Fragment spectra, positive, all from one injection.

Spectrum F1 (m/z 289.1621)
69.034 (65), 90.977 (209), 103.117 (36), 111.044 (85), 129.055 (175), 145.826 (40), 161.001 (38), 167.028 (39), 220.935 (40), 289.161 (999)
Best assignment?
Small ions: 69.034 C4H5O+. RT = 2.5 min

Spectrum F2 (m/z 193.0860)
58.066 (255), 111.968 (161), 119.085 (76, C9H11+ (C2H2O3 lost)), 129.979 (60), 135.044 (999, C8H7O2+ (C3H6O lost)), 147.117 (44), 149.095 (46), 152.992 (41), 165.054 (67, C9H9O3+ (C2H4 lost)), 193.085 (632, C11H13O3+ (precursor))
Best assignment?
The ion is C11H13O3+. A better scan would help confirm this. Estimated probability 0.97. RT = 3.0 min

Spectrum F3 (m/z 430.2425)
81.070 (103, C6H9+), 84.081 (80, C5H10N+ tetrahydropyridinium (piperidine type)), 99.044 (64, C5H7O2+), 102.091 (102, C5H12NO+), 115.039 (169, C5H7O3+ from *C(=O)CCC(=O)OC), 123.117 (275, C9H15+), 159.065 (290, C7H11O4+ from *CCOC(=O)CCC(=O)OC), 216.123 (999, C10H18NO4+), 217.126 (57), 430.246 (172, C21H36NO8+ (precursor))
What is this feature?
Likely COC(=O)CCC(=O)OCCN1C(C)(C)CC(OC(=O)CCC(=O)OC)CC1(C)C (C21H35NO8, [M+H]+). Likely class: Carboxylic acids and derivatives. Estimated probability 0.78. RT = 3.1 min.
Chance of each structure for C21H35NO8 [M+H]+: 78% COC(=O)CCC(=O)OCCN1C(C)(C)CC(OC(=O)CCC(=O)OC)CC1(C)C; 22% something else

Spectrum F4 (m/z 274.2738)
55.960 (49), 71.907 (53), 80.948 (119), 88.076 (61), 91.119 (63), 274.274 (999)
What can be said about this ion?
Best ion formula, uncertain: C16H36NO2+. RT = 7.6 min

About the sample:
Sample origin: Homo sapiens
MS platform: Q Exactive
Clinical group: sleep deprivation
Material: blood plasma
Extract: methanol-water (4:1)
Sampling clock time: 17:20
Time: Visit2
Method: C18 positive mode Q Exactive
Dataset: ONR Primary - Human-Plasma
Accession: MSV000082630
